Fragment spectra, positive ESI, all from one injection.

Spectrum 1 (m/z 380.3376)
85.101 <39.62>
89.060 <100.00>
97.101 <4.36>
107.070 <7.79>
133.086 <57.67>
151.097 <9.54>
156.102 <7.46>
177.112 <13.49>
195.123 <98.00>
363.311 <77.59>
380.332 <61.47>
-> Mass differences fit NH3 to 363.311. By mass alone: 133.086 C6H13O3+, 89.060 C4H9O2+, 85.101 C6H13+. Possible markers: 133.086 (polyethylene glycol unit), 89.060 (polyethylene glycol unit). Formula: undetermined. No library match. It comes off at 644 s.

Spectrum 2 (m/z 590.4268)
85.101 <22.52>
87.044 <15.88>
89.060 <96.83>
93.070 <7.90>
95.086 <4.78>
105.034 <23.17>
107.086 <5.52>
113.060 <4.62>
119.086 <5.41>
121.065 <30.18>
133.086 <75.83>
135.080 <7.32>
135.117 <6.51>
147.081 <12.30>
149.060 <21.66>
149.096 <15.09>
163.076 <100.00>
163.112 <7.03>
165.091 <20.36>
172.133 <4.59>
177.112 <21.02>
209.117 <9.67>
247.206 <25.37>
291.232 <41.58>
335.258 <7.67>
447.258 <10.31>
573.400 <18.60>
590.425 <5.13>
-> Mass differences fit NH3 to 573.400. Assigned ions: 291.232 C19H31O2+, 247.206 C17H27O+, 163.076 C10H11O2+, 121.065 C8H9O+. [M+NH4]+ of C31H56O9; a weak lead is CCCCCCCCCc1ccc(OCCOCCOCCOCCOCCOCCOCCOCCO)cc1 or something close to it. Class: Phenol ethers. It comes off at 646 s.
Ranked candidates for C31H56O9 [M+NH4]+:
  CCCCCCCCCc1ccc(OCCOCCOCCOCCOCCOCCOCCOCCO)cc1 (0.30)
  CCCCCCC(C)(C)c1ccc(OCCOCCOCCOCCOCCOCCOCCOCCO)cc1 (0.20)
  not listed (0.50)

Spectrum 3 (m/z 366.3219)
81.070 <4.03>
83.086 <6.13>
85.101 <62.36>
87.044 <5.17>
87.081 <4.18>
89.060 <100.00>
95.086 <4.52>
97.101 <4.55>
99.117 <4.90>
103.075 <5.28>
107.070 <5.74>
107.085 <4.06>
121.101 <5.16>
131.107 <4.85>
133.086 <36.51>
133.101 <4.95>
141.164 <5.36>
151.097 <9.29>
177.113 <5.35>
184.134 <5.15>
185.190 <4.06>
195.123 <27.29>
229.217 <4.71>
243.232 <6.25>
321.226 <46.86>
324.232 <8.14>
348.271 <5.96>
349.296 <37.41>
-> Mass differences fit NH3 to 349.296. By mass alone: 133.086 C6H13O3+, 89.060 C4H9O2+, 85.101 C6H13+. Possible markers: 133.086 (polyethylene glycol unit), 89.060 (polyethylene glycol unit). Formula: undetermined. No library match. It comes off at 646 s.

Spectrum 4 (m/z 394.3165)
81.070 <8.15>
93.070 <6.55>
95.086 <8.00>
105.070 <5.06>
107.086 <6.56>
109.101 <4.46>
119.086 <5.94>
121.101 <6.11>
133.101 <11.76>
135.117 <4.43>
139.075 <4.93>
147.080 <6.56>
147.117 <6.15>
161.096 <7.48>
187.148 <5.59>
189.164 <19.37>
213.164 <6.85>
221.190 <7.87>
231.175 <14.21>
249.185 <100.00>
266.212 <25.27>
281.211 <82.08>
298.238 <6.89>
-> Ion formula probably C20H44NO6+. A better scan would help confirm this. Some main peaks are unassigned, so the spectrum may be mixed. It comes off at 648 s.

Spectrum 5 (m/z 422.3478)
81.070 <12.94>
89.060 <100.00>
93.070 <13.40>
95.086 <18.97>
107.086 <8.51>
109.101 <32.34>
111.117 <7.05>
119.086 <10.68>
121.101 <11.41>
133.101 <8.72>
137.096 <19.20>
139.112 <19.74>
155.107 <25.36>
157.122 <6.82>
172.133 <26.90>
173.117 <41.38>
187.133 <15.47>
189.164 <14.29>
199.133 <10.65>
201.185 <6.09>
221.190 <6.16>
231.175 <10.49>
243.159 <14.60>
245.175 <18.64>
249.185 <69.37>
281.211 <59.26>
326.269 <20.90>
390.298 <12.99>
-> Ion formula probably C22H48NO6+. A better scan would help confirm this. It comes off at 648 s.

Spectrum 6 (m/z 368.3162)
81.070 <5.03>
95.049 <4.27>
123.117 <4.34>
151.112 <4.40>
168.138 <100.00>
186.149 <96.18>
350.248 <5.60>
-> Main product ions: 186.149 C10H20NO2+, 168.138 C10H18NO+, 151.112 C10H15O+, 81.070 C6H9+. C22H42NO3+; most likely C22H41NO3 as [M+H]+. No structure assigned. It comes off at 649 s.

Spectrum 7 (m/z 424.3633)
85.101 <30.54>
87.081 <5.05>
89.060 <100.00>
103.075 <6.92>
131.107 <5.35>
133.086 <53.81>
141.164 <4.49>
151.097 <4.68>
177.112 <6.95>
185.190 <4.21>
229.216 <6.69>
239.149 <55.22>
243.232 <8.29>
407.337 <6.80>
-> Main product ions: 239.149 C10H23O6+, 85.101 C6H13+. [M+NH4]+ of C22H46O6; probably Laureth-5, CCCCCCCCCCCCOCCOCCOCCOCCOCCO or a near isomer. Class: Organooxygen compounds. It comes off at 653 s.
Ranked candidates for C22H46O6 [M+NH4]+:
  Laureth-5, CCCCCCCCCCCCOCCOCCOCCOCCOCCO (0.79)
  not listed (0.21)

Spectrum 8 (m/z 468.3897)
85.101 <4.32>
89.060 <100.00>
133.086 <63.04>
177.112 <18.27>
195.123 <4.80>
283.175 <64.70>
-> Fragment formulas: 283.175 C12H27O7+, 195.123 C8H19O5+, 85.101 C6H13+. C24H54NO7+; most likely C24H50O7 as [M+NH4]+. No structure assigned. Class: Organooxygen compounds. It comes off at 655 s.
Ranked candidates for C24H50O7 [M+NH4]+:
  Hexaethylene glycol monododecyl ether, CCCCCCCCCCCCOCCOCCOCCOCCOCCOCCO (0.38)
  CCCCCCCCCCC(C)OCCOCCOCCOCCOCCOCCO (in silico) (0.05)
  not listed (0.57)

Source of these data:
Source given for the study: environmental samples
Acquired on: Q Exactive
Preparation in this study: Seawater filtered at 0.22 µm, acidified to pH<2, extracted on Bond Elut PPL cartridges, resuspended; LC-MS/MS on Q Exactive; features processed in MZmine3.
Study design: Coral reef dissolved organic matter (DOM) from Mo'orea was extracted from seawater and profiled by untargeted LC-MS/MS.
Method: Q Exactive LC-MS/MS, PPL extract
Material: seawater DOM (PPL extract)
Setting: coral reef, Mo'orea
Project: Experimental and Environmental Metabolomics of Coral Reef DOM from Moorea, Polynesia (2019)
